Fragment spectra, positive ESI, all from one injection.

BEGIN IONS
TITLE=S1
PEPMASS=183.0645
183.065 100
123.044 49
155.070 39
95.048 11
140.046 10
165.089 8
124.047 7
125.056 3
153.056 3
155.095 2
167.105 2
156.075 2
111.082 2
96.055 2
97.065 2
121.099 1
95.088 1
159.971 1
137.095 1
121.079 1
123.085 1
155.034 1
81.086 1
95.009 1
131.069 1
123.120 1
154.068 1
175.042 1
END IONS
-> [M+H]+ of C9H10O4; a weak lead is Syringaldehyde, COc1cc(C=O)cc(OC)c1O or something close to it. A better scan would help confirm this. tR 164 s.
Annotated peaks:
- 183.065 C9H11O4+ precursor
- 155.070 C8H11O3+ loss of CO
- 140.046 C7H8O3+•
- 123.044 C7H7O2+ loss of C2H4O2
- 95.048 C6H7O+ loss of C3H4O3
Chance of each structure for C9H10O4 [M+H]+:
- Syringaldehyde, COc1cc(C=O)cc(OC)c1O (31%)
- COC1=C(OC)C2OC2(C=O)C=C1 (11%)
- 2-hydroxy-4,6-dimethoxybenzaldehyde, COc1cc(O)c(C=O)c(OC)c1 (8%)
- other (50%)

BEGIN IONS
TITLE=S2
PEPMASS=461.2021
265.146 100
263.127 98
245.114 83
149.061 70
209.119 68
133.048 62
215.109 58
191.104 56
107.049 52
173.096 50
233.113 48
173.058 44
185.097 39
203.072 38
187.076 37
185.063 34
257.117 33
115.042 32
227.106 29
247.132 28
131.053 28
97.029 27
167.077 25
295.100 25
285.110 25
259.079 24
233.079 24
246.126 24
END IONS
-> Ion formula C21H33O11+; adduct and structure open. A better scan would help confirm this. tR 161 s.

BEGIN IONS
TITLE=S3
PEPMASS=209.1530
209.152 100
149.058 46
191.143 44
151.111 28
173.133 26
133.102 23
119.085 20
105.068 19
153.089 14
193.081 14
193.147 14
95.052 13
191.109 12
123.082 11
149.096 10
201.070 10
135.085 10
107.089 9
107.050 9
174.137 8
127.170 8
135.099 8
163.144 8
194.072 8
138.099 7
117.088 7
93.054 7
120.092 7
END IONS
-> Ion formula C13H21O2+; adduct and structure open. tR 154 s.

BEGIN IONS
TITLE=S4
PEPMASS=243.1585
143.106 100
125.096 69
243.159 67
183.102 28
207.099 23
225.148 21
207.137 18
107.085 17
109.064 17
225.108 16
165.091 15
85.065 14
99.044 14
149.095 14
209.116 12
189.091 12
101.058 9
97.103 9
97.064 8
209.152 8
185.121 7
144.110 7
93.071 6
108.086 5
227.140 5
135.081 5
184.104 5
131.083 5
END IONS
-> Ion C13H23O4+, likely [M+H]+ of C13H22O4; structure open. tR 177 s.
Annotated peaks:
- 243.159 C13H23O4+ precursor
- 225.148 C13H21O3+ loss of H2O
- 209.116 C12H17O3+ loss of CH6O
- 207.137 C13H19O2+ loss of 2 H2O
- 183.102 C10H15O3+ loss of C3H8O
- 165.091 C10H13O2+ loss of C3H10O2
- 149.095 C10H13O+ loss of C3H10O3
- 143.106 C8H15O2+ loss of C5H8O2
- 125.096 C8H13O+ loss of C5H10O3
- 109.064 C7H9O+ loss of C6H14O3
- 107.085 C8H11+ loss of C5H12O4
- 101.058 C5H9O2+ loss of C8H14O2
- 99.044 C5H7O2+ loss of C8H16O2
- 97.064 C6H9O+ loss of C7H14O3
- 93.071 C7H9+ loss of C6H14O4
- 85.065 C5H9O+ loss of C8H14O3

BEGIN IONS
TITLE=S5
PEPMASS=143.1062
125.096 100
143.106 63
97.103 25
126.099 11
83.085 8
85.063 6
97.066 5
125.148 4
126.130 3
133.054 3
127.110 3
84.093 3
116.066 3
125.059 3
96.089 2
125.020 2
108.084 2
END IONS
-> Ion C8H15O2+, likely [M+H]+ of C8H14O2; structure open. A better scan would help confirm this. tR 169 s.
Annotated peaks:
- 143.106 C8H15O2+ precursor
- 125.096 C8H13O+ loss of H2O
- 85.063 C5H9O+ loss of C3H6O
- 83.085 C6H11+ loss of C2H4O2
Chance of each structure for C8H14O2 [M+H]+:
- gamma-Octanolactone, CCCCC1CCC(=O)O1 (9%)
- 3,6-Octanedione, CCC(=O)CCC(=O)CC (4%)
- 6-methylheptane-2,5-dione, CC(=O)CCC(=O)C(C)C (3%)
- 3-methylheptane-2,6-dione, CC(=O)CCC(C)C(C)=O (3%)
- 2,5-Octanedione, CCCC(=O)CCC(C)=O (3%)
- other (78%)

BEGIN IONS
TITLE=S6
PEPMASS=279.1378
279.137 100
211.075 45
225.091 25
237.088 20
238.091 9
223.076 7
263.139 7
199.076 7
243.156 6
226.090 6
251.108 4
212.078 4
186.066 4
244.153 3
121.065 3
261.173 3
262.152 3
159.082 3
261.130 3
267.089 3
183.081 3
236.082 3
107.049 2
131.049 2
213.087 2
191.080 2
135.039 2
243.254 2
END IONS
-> Ion C19H19O2+, likely [M+H]+ of C19H18O2; structure open. tR 172 s.
Annotated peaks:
- 279.137 C19H19O2+ precursor
- 237.088 C16H13O2+ loss of C3H6
- 225.091 C15H13O2+ loss of C4H6
- 211.075 C14H11O2+ loss of C5H8
- 199.076 C13H11O2+ loss of C6H8
- 131.049 C9H7O+ loss of C10H12O
- 121.065 C8H9O+ loss of C11H10O
- 107.049 C7H7O+ loss of C12H12O
Chance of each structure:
- Oc1ccc2cc1Oc1ccc(cc1)CCC=CC=CC2 as [M+H]+ (19%)
- 2-(cyclopropylmethyl)-3-(4-methoxyphenyl)-1-benzofuran, COc1ccc(-c2c(CC3CC3)oc3ccccc23)cc1 as [M+H]+ (5%)
- Chiricanine B, CC1(C)Oc2cc(C=Cc3ccccc3)cc(O)c2CC1O as [M+H-H2O]+ (4%)
- other (72%)

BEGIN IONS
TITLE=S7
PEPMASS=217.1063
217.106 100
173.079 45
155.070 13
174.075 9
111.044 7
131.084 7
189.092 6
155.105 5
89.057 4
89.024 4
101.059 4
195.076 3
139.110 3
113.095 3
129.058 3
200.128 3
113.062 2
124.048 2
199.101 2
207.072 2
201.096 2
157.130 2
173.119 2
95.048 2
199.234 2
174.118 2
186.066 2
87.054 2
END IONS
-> Ion formula probably C9H14N4NaO+. tR 176 s.
Annotated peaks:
- 217.106 C9H14N4NaO+ precursor
- 174.075 C8H11N2NaO+•
- 173.079 C7H10N4Na+ loss of C2H4O
- 124.048 C3H7N3NaO+ loss of C6H7N
- 113.095 C7H13O+ loss of C2HN4Na
Chance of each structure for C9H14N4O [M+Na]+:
- Azimexon, CC(C)(N1CC1C#N)N1CC1C(N)=O (30%)
- other (70%)

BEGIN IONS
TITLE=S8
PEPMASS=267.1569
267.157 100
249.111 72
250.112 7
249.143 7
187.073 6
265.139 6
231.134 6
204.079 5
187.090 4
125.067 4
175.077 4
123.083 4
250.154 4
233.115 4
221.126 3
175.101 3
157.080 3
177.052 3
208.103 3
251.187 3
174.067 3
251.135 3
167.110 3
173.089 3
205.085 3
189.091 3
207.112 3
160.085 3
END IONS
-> Ion formula probably C15H23O4+. A better scan would help confirm this. tR 155 s.

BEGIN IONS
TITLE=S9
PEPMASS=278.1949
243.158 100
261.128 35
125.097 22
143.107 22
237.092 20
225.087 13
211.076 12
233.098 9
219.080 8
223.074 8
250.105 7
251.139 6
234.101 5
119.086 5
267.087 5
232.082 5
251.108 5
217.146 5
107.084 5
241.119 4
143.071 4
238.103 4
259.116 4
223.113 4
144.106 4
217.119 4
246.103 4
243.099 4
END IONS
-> Ion formula probably C13H28NO5+. A better scan would help confirm this. tR 178 s.
Annotated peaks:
- 243.158 C13H23O4+ loss of H2O + NH3
- 143.107 C8H15O2+ loss of C5H13NO3
- 119.086 C9H11+ loss of C4H17NO5
- 107.084 C8H11+ loss of C5H17NO5

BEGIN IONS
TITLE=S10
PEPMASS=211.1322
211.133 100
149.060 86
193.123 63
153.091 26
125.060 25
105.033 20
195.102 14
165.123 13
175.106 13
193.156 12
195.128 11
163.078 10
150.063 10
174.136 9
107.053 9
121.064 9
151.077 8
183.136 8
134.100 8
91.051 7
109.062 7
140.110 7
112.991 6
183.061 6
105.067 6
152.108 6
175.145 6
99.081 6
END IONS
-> Ion C12H19O3+, likely [M+H]+ of C12H18O3; structure open. tR 176 s.
Annotated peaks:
- 211.133 C12H19O3+ precursor
- 195.102 C11H15O3+ loss of CH4
- 183.136 C11H19O2+ loss of CO
- 153.091 C9H13O2+ loss of C3H6O
- 149.060 C9H9O2+ loss of C3H10O
- 125.060 C7H9O2+ loss of C5H10O
- 121.064 C8H9O+ loss of C4H10O2
- 105.033 C7H5O+ loss of C5H14O2
- 99.081 C6H11O+ loss of C6H8O2

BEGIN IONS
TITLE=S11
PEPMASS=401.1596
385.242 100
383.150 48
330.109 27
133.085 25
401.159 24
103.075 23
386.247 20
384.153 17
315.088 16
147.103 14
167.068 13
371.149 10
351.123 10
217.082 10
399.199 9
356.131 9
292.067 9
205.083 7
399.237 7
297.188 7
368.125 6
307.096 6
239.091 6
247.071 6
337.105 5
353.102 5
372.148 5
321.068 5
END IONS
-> Ion formula probably C22H25O7+. tR 170 s.

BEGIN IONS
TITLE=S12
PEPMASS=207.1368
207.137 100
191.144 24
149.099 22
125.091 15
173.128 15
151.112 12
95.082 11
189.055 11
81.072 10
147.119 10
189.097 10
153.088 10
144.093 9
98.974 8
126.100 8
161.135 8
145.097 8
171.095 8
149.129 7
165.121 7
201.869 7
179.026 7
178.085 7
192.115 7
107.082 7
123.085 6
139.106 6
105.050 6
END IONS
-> Ion formula probably C13H19O2+. tR 153 s.

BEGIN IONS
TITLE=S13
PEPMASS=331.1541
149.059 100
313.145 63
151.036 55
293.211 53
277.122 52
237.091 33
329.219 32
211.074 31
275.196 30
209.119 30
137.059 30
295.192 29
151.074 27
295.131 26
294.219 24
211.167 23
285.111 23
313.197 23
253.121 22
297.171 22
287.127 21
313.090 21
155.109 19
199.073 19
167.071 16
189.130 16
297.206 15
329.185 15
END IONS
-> Ion C19H23O5+, likely [M+H]+ of C19H22O5; structure open. tR 183 s.

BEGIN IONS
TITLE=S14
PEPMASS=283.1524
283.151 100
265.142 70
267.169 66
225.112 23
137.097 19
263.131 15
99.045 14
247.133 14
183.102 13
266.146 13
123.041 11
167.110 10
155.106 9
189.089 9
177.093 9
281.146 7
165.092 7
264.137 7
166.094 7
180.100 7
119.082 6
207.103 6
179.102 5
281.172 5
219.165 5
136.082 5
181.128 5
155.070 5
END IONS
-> Ion formula C15H23O5+; adduct and structure open. A better scan would help confirm this. tR 175 s.

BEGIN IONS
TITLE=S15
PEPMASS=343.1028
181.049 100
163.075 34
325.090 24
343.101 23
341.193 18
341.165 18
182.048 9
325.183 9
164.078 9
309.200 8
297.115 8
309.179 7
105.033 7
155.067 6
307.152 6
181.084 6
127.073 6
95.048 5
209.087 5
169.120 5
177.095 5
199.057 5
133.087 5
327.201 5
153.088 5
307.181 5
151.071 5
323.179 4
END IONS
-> Ion formula probably C15H19O9+. tR 159 s.
Annotated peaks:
- 343.101 C15H19O9+ precursor
- 325.090 C15H17O8+ loss of H2O
- 181.084 C10H13O3+ loss of C5H6O6
- 181.049 C9H9O4+ loss of C6H10O5
- 163.075 C10H11O2+ loss of C5H8O7
- 105.033 C7H5O+
- 95.048 C6H7O+

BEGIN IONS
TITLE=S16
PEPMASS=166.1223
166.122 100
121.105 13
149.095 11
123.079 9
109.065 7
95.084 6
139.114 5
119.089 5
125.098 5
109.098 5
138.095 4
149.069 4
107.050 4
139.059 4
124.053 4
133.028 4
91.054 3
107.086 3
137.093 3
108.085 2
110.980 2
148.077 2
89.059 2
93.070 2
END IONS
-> Ion formula C10H16NO+; adduct and structure open. tR 163 s.

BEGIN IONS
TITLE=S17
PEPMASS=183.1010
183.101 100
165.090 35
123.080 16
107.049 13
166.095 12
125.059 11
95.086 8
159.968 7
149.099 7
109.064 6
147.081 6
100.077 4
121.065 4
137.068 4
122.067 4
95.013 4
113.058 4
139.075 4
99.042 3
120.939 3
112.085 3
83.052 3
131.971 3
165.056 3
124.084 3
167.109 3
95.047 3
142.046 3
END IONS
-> Ion C10H15O3+, likely [M+H]+ of C10H14O3; structure open. tR 156 s.
Annotated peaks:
- 183.101 C10H15O3+ precursor
- 165.090 C10H13O2+ loss of H2O
- 147.081 C10H11O+ loss of 2 H2O
- 139.075 C8H11O2+ loss of C2H4O
- 125.059 C7H9O2+ loss of C3H6O
- 123.080 C8H11O+ loss of C2H4O2
- 121.065 C8H9O+ loss of C2H6O2
- 113.058 C6H9O2+ loss of C4H6O
- 109.064 C7H9O+ loss of C3H6O2
- 107.049 C7H7O+ loss of C3H8O2
- 95.047 C6H7O+ loss of C4H8O2
- 95.013 C5H3O2+ loss of C5H12O

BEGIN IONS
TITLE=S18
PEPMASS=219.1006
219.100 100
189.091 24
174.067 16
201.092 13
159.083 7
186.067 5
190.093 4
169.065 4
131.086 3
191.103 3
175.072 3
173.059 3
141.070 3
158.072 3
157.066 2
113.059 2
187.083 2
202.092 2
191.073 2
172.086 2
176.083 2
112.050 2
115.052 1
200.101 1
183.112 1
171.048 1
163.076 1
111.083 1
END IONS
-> Ion C13H15O3+, likely [M+H]+ of C13H14O3; structure open. tR 173 s.
Annotated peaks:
- 219.100 C13H15O3+ precursor
- 201.092 C13H13O2+ loss of H2O
- 189.091 C12H13O2+ loss of CH2O
- 186.067 C12H10O2+•
- 174.067 C11H10O2+•
- 173.059 C11H9O2+ loss of C2H6O
- 163.076 C10H11O2+ loss of C3H4O
- 158.072 C11H10O+•
- 141.070 C11H9+ loss of C2H6O3
- 131.086 C10H11+ loss of C3H4O3
- 115.052 C9H7+ loss of C4H8O3
- 113.059 C6H9O2+ loss of C7H6O

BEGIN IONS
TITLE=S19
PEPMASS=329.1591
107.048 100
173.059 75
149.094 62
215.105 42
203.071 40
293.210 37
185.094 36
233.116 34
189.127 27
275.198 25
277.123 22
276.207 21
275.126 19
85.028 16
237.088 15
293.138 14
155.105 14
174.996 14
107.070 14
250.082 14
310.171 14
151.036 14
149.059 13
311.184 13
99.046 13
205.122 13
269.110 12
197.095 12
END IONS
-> Ion C16H25O7+, likely [M+H]+ of C16H24O7; structure open. tR 161 s.
Annotated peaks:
- 293.138 C16H21O5+ loss of 2 H2O
- 275.126 C16H19O4+ loss of 3 H2O
- 250.082 C13H14O5+•
- 233.116 C14H17O3+ loss of C2H8O4
- 215.105 C14H15O2+ loss of C2H10O5
- 205.122 C13H17O2+ loss of C3H8O5
- 197.095 C14H13O+ loss of C2H12O6
- 189.127 C13H17O+ loss of C3H8O6
- 185.094 C13H13O+ loss of C3H12O6
- 173.059 C11H9O2+ loss of C5H16O5
- 155.105 C9H15O2+ loss of C7H10O5
- 149.094 C10H13O+ loss of C6H12O6
- 149.059 C9H9O2+ loss of C7H16O5
- 107.070 C4H11O3+
- 107.048 C7H7O+
- 85.028 C4H5O2+
Chance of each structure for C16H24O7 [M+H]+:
- Rhododendrin, CC(CCc1ccc(O)cc1)OC1OC(CO)C(O)C(O)C1O (32%)
- CC(O)CCc1ccc(OC2OC(CO)C(O)C(O)C2O)cc1 (4%)
- OCC1OC(OCCCCc2ccc(O)cc2)C(O)C(O)C1O (in silico) (4%)
- CC(CCc1ccc(O)cc1)OC1C(CO)OC(O)C(O)C1O (3%)
- other (57%)

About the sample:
Study organism: Homo sapiens
Mass spectrometer: maXis
Preparation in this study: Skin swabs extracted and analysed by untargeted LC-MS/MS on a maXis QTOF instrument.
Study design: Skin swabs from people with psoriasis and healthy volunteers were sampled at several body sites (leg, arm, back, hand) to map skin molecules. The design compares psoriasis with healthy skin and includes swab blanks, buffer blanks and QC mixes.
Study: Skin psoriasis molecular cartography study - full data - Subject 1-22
